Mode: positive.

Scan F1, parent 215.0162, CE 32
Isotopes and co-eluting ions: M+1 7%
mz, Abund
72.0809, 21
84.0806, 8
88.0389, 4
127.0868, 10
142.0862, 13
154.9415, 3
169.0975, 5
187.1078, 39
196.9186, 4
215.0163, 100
Unassigned. RT = 186 s

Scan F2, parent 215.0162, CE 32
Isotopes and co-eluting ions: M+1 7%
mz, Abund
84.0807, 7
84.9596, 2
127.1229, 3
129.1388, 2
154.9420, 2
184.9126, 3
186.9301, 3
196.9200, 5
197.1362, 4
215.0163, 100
Unassigned. RT = 180 s

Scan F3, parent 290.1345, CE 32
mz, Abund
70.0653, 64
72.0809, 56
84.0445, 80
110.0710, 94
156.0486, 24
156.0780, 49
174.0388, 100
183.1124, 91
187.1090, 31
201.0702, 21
Neutral losses: C6H12O6 to 110.0710. Low-mass fragments fit 110.0710 C5H8N3+, 84.0445 C4H6NO+, 72.0809 C4H10N+, 70.0653 C4H8N+. Possible markers: 110.0710 (histidine immonium), 84.0445 (glutamate or glutamine fragment), 70.0653 (proline immonium). The spectrum may be mixed. RT = 182 s

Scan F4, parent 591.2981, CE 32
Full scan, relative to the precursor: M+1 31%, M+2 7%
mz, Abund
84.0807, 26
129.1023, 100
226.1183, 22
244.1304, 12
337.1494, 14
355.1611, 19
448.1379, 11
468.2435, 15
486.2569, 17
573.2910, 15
Low-mass fragments fit 129.1023 C6H13N2O+, 84.0807 C5H10N+. Possible markers: 84.0807 (lysine or pipecolate immonium). RT = 181 s

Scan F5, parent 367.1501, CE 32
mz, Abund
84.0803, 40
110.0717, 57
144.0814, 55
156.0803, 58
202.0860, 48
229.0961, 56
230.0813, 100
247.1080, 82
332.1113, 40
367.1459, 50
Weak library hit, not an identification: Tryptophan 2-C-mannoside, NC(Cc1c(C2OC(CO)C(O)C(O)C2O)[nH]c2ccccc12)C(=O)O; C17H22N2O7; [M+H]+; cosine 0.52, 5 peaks. Low-mass fragments fit 156.0803 C11H10N+, 144.0814 C10H10N+, 110.0717 C5H8N3+, 84.0803 C5H10N+. Possible markers: 110.0717 (histidine immonium), 84.0803 (lysine or pipecolate immonium). RT = 195 s

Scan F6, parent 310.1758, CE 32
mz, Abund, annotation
70.0653, 50, C4H8N+
84.0446, 38, C4H6NO+
86.0964, 23, C5H12N+
98.0601, 14, C5H8NO+
116.0704, 17, C5H10NO2+
126.0551, 17, C6H8NO2+
130.0497, 15, C5H8NO3+
195.1136, 17, C10H15N2O2+
213.1232, 100, C10H17N2O3+ (C5H7NO lost)
310.1768, 58, C15H24N3O4+ precursor
Likely Pro-Pro-Pro, O=C(O)C1CCCN1C(=O)C1CCCN1C(=O)C1CCCN1 or a close isomer (C15H23N3O4, [M+H]+). The spectrum may be mixed. RT = 193 s.
Possible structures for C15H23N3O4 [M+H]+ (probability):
- Pro-Pro-Pro, O=C(O)C1CCCN1C(=O)C1CCCN1C(=O)C1CCCN1 (0.70)
- something else (0.30)

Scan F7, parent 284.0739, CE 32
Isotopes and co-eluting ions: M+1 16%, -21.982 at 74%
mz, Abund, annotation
84.0449, 4, C4H6NO+
84.0809, 4, C5H10N+
92.0470, 5, C4H7NNa+
110.0711, 6, 
153.0170, 4, 
194.0432, 5, C7H9NNaO4+ (C3H6O3 lost)
238.1158, 7, 
266.1180, 3, 
269.9803, 6, 
284.0743, 100, C10H15NNaO7+ precursor
C10H15NNaO7+; most likely C10H15NO7 as [M+Na]+. No structure assigned. Class: Carboxylic acids and derivatives. A better scan would help confirm this. RT = 193 s

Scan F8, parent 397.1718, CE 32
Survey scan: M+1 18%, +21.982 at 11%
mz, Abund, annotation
60.0446, 61, C2H6NO+
70.0653, 34, C4H8N+
84.0439, 37, C4H6NO+
84.0807, 21, C5H10N+
105.0662, 100, C3H9N2O2+
110.0713, 27, C5H8N3+
129.1026, 25, C6H13N2O+
157.1090, 17, C6H13N4O+
181.0612, 24, C8H9N2O3+
216.0980, 97, C8H14N3O4+
[M+H]+ of C17H24N4O7; a weak lead is Ser-Gln-Tyr, NC(=O)CCC(NC(=O)C(N)CO)C(=O)NC(Cc1ccc(O)cc1)C(=O)O or something close to it. RT = 187 s.
Possible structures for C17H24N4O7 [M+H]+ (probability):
- Ser-Gln-Tyr, NC(=O)CCC(NC(=O)C(N)CO)C(=O)NC(Cc1ccc(O)cc1)C(=O)O (0.58)
- something else (0.42)

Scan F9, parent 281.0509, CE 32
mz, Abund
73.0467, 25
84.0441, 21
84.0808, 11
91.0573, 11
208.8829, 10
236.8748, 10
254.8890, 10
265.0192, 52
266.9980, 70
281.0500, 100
Reads as siloxane background ion. RT = 187 s

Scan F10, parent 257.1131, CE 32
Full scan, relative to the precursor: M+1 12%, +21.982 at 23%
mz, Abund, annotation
82.0650, 3, C5H8N+
97.0284, 1, C5H5O2+
108.0446, 14, C6H6NO+
125.0710, 26, C6H9N2O+
125.0915, 2, 
126.0785, 1, 
149.0239, 5, C8H5O3+
240.0865, 30, C11H14NO5+ (NH3 lost)
240.1419, 1, 
257.1130, 100, C11H17N2O5+ precursor
[M+H]+ of C11H16N2O5; best candidate, uncertain: 1-(beta-Ribofuranosyl)-1,4-dihydronicotinamide, NC(=O)C1=CN(C2OC(CO)C(O)C2O)C=CC1. RT = 180 s.
Possible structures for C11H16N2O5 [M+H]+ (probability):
- 1-(beta-Ribofuranosyl)-1,4-dihydronicotinamide, NC(=O)C1=CN(C2OC(CO)C(O)C2O)C=CC1 (0.59)
- NC(=O)C1=CN(C2(O)COC(CO)C2O)C=CC1 (0.03)
- something else (0.38)

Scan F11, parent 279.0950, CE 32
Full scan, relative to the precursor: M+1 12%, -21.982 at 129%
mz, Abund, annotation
70.0648, 10, C4H8N+
112.1111, 12, 
129.1009, 7, 
136.0757, 6, C8H10NO+
147.0522, 4, C6H8N2NaO+
149.0232, 19, C8H5O3+
185.0916, 5, C8H13N2O3+ (C3H3NaO2 lost)
208.8834, 4, 
264.9698, 4, 
279.0939, 100, C11H16N2NaO5+ precursor
Ion formula C11H16N2NaO5+; adduct and structure open. A better scan would help confirm this. RT = 186 s.
Possible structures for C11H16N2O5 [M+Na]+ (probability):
- 1-(beta-Ribofuranosyl)-1,4-dihydronicotinamide, NC(=O)C1=CN(C2OC(CO)C(O)C2O)C=CC1 (0.33)
- O=C(NC1OC(CO)C(O)C1O)C1C=CC=NC1 (0.09)
- C=C1NC(=O)C(C)=CN1C1OC(CO)C(O)C1O (0.06)
- something else (0.52)

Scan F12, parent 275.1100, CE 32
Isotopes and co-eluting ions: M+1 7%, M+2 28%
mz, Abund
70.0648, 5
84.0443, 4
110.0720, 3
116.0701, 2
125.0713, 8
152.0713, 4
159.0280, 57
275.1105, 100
Low-mass fragments fit 125.0713 C6H9N2O+, 84.0443 C4H6NO+, 70.0648 C4H8N+. RT = 184 s

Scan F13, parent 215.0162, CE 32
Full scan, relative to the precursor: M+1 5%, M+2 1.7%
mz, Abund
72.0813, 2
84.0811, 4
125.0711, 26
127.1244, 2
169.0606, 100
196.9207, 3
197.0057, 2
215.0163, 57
Ion formula probably C6H8NaO7+. The call may need more than this one scan. Much of the strong signal is not assigned to this ion. RT = 190 s

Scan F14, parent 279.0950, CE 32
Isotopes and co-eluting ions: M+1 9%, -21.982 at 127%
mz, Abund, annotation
84.0441, 3, C4H6NO+
90.9473, 1, 
112.1119, 3, C7H14N+
113.0206, 1, C3H6NaO3+
147.0537, 4, C6H8N2NaO+
149.0233, 6, C8H5O3+
189.0636, 3, C8H10N2NaO2+ (C3H6O3 lost)
190.8707, 1, 
248.1321, 2, 
279.0948, 100, C11H16N2NaO5+ precursor
Ion formula probably C11H16N2NaO5+. RT = 181 s.
Possible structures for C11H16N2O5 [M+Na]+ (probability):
- 1-(beta-Ribofuranosyl)-1,4-dihydronicotinamide, NC(=O)C1=CN(C2OC(CO)C(O)C2O)C=CC1 (0.24)
- something else (0.76)

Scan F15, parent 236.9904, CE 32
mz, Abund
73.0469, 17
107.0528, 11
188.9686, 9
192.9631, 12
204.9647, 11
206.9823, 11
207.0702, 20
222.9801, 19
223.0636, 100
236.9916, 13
Reads as siloxane background ion. The spectrum may be mixed. RT = 189 s

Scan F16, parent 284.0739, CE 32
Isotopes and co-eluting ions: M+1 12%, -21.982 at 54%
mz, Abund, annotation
70.0655, 4, C4H8N+
72.9274, 3, 
84.0440, 4, C4H6NO+
92.0470, 4, C4H7NNa+
124.9840, 3, C3H2NaO4+
194.0417, 5, C7H9NNaO4+ (C3H6O3 lost)
224.0542, 4, 
268.0067, 3, 
269.9839, 7, 
284.0747, 100, C10H15NNaO7+ precursor
C10H15NNaO7+; most likely C10H15NO7 as [M+Na]+. No structure assigned. Class: Carboxylic acids and derivatives. A better scan would help confirm this. RT = 189 s

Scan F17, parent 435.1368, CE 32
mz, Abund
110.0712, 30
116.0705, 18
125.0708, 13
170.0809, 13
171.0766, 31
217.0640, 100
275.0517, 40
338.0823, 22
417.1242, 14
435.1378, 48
Tentative formulas, best first: C15H23N4O11+ 0.23. Low-mass fragments fit 171.0766 C7H11N2O3+, 125.0708 C6H9N2O+, 116.0705 C5H10NO2+, 110.0712 C5H8N3+. Possible markers: 110.0712 (histidine immonium). The spectrum may be mixed. RT = 181 s

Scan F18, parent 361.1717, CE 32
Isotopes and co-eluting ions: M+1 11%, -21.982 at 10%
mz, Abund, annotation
70.0289, 9, C3H4NO+
84.0443, 23, C4H6NO+
84.0807, 16, C5H10N+
86.0965, 32, C5H12N+
88.0393, 11, C3H6NO2+
110.0711, 16, C5H8N3+
129.1024, 15, C6H13N2O+
133.0607, 21, C4H9N2O3+
201.1237, 100, C9H17N2O3+
229.1192, 29, C10H17N2O4+
C14H25N4O7+; most likely C14H24N4O7 as [M+H]+. No structure assigned. Class: Polypeptides. RT = 182 s.
Possible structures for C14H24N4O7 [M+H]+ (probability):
- Asp-Leu-Asn, CC(C)CC(NC(=O)C(N)CC(=O)O)C(=O)NC(CC(N)=O)C(=O)O (0.15)
- something else (0.85)

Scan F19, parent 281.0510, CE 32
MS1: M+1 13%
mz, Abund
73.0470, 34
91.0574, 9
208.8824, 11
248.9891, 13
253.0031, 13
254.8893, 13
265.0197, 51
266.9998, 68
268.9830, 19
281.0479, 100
Reads as siloxane background ion. RT = 181 s

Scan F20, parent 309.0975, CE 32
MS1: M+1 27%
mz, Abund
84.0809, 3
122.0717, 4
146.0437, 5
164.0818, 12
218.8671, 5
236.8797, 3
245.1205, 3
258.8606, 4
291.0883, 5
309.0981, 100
Neutral losses: H2O to 291.0883. Low-mass fragments fit 122.0717 C6H8N3+, 84.0809 C5H10N+. Possible markers: 84.0809 (lysine or pipecolate immonium). RT = 186 s

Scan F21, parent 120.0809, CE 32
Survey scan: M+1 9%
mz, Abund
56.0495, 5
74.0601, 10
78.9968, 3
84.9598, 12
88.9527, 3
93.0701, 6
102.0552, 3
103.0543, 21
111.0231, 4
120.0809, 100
Ion formula C8H10N+; adduct and structure open. Possibly formed in the source. RT = 195 s

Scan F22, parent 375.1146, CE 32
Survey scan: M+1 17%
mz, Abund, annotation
110.0350, 91, C4H4N3O+
128.0455, 90, C4H6N3O2+
197.0677, 6, C7H9N4O3+
215.8502, 8, 
225.0628, 10, C8H9N4O4+
243.0723, 100, C8H11N4O5+ (*n1cnc(C(=O)NC(CC(=O)O)C(=O)O)c1N)
321.0880, 6, 
Likely Nc1c(C(=O)NC(CC(=O)O)C(=O)O)ncn1C1OC(CO)C(O)C1O (C13H18N4O9, [M+H]+). Class: Purine nucleosides. RT = 180 s.
Possible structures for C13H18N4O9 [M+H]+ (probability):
- Nc1c(C(=O)NC(CC(=O)O)C(=O)O)ncn1C1OC(CO)C(O)C1O (0.74)
- something else (0.26)

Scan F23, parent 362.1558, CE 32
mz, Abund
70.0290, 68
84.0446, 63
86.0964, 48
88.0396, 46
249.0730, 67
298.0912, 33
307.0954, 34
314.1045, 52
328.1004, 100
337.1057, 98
Ion formula C14H24N3O8+; adduct and structure open. A better scan would help confirm this. The spectrum may be mixed. RT = 183 s

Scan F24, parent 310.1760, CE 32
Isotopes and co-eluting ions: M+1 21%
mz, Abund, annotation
70.0653, 49, C4H8N+
98.0602, 11, C5H8NO+
116.0708, 19, C5H10NO2+
126.0551, 21, C6H8NO2+
166.0726, 5, 
167.1180, 5, C9H15N2O+
195.1128, 17, C10H15N2O2+
213.1234, 100, C10H17N2O3+ (C5H7NO lost)
310.1781, 59, C15H24N3O4+ precursor
Likely Pro-Pro-Pro, O=C(O)C1CCCN1C(=O)C1CCCN1C(=O)C1CCCN1 or a close isomer (C15H23N3O4, [M+H]+). Class: Polypeptides. RT = 196 s.
Possible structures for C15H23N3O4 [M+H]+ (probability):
- Pro-Pro-Pro, O=C(O)C1CCCN1C(=O)C1CCCN1C(=O)C1CCCN1 (0.79)
- something else (0.21)

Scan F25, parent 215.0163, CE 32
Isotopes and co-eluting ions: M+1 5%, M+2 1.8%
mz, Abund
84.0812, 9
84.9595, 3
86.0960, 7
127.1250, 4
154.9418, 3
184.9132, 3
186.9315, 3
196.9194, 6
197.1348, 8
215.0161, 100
No annotation. RT = 195 s

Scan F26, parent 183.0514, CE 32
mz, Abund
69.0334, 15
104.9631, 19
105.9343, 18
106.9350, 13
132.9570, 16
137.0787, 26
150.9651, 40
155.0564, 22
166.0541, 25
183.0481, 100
Neutral losses: CO to 155.0564. The spectrum may be mixed. RT = 192 s

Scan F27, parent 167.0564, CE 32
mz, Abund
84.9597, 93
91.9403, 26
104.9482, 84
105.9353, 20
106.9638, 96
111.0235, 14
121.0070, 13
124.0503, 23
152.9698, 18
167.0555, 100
Reads as inorganic or metal-containing ion. The spectrum may be mixed. RT = 190 s

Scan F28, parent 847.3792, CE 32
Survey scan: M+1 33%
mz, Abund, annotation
72.0808, 28, C4H10N+
84.0808, 32, C5H10N+
129.1023, 100, C6H13N2O+
159.0765, 24, C6H11N2O3+
187.0714, 28, C7H11N2O4+
213.1234, 23, C10H17N2O3+
239.1503, 43, C11H19N4O2+
240.1344, 48, C11H18N3O3+
373.1712, 25, 
847.3796, 80, C33H55N10O16+ precursor
C33H55N10O16+; most likely C33H54N10O16 as [M+H]+. No structure assigned. Class: Carboxylic acids and derivatives. RT = 179 s

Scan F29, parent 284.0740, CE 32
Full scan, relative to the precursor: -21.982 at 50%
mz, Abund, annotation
70.0650, 8, C4H8N+
84.0444, 13, C4H6NO+
92.0472, 5, C4H7NNa+
102.0548, 10, C4H8NO2+
110.0716, 4, 
153.0157, 5, C5H6NaO4+
169.0111, 4, C5H6NaO5+
224.0544, 5, 
269.9811, 8, 
284.0745, 100, C10H15NNaO7+ precursor
C10H15NNaO7+; most likely C10H15NO7 as [M+Na]+. No structure assigned. Class: Carboxylic acids and derivatives. A better scan would help confirm this. RT = 183 s

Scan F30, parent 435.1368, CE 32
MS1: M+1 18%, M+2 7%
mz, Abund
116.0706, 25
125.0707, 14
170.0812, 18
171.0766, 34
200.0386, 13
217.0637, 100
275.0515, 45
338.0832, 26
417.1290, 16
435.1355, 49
Low-mass fragments fit 171.0766 C7H11N2O3+, 170.0812 C8H12NO3+, 125.0707 C6H9N2O+, 116.0706 C5H10NO2+. RT = 190 s

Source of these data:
Species: Homo sapiens
Mass spectrometer: Thermo Q Exactive HF-X Orbitrap
Sample: birth outcome: Live birth; clinical group: normal semen quality; material: seminal plasma; seminal quality: NSQ; chromatography: Reversed phase; Acquity UPLC HSS T3 C18 (100 x 2.1mm, 1.8um)
Data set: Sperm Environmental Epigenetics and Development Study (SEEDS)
